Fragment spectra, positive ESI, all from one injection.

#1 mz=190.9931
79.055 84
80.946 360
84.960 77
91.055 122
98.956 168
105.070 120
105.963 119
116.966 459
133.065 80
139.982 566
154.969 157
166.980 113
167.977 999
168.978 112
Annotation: Likely inorganic or metal-containing ion. tR 7.4 min.

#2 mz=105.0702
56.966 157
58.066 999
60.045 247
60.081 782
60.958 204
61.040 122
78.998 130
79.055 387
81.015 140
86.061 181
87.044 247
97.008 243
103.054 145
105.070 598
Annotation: Composition C8H9+; not identified further. Possibly formed in the source. tR 7.4 min.

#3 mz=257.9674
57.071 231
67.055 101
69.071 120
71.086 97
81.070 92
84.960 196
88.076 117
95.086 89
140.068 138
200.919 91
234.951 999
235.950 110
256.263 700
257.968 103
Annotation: Low-mass fragments fit 57.071 C4H9+. tR 7.4 min.

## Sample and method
Source: Mus musculus
MS platform: Q Exactive
Treatment: vehicle
Extract: methanol-water (1:1)
Latitude and longitude as deposited: 35.19 N, 97.44 W
Material: heart slices
Method: C8 column, positive mode, Q Exactive
Project: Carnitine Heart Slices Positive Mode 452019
